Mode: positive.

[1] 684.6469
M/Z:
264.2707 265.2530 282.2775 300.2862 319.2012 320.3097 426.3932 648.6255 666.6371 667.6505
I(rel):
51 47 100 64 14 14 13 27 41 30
Likely the lipid Cer 42:0;O4 (C42H85NO5, [M+H]+). RT = 11.6 min

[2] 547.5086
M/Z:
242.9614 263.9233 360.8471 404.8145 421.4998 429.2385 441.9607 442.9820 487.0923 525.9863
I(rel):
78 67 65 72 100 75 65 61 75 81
Reads as inorganic or metal-containing ion. Estimated probability 0.65. RT = 12.5 min

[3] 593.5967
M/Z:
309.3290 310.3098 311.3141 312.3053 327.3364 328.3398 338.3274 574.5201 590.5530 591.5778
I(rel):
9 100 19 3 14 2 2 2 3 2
C38H77N2O2+; most likely C38H76N2O2 as [M+H]+. No structure assigned. A better scan would help confirm this. Estimated probability 0.81. RT = 11.6 min.
Peak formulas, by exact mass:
  310.3098 C20H40NO+
  327.3364 C20H43N2O+
Ranked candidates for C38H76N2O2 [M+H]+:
  CCCCCCCCCCCCCCCCCC(=O)NCCNC(=O)CCCCCCCCCCCCCCCCC 0.35
  CC(C)CCCCCCCCCCCCCCC(=O)NCCNC(=O)CCCCCCCCCCCCCCC(C)C 0.04
  something else 0.61

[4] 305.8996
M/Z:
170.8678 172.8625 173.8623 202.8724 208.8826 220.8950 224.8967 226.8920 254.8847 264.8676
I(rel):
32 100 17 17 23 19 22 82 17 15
Reads as inorganic or metal-containing ion. Estimated probability 0.65. RT = 12.3 min

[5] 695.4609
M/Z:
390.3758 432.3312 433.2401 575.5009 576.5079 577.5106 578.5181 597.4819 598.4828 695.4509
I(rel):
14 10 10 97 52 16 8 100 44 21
Likely the lipid PA 34:2 (C37H69O8P, [M+Na]+). Estimated probability 0.84. RT = 12.1 min.
Peak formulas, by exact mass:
  575.5009 C35H68NaO4+ (C2HO4P lost)
  597.4819 C37H66NaO4+ (H3PO4 lost)

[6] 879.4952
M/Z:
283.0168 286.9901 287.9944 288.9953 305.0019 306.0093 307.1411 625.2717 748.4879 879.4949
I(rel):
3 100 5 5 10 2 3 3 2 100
Tentatively the lipid PI 36:5 (C45H77O13P, [M+Na]+). A better scan would help confirm this. Estimated probability 0.68. RT = 12.1 min.
Peak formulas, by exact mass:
  305.0019 C8H11NaO9P+
  879.4949 precursor

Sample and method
Instrument: maXis
This injection: method: C18 reversed phase, ESI, maXis Q-TOF; run type: blank
Study: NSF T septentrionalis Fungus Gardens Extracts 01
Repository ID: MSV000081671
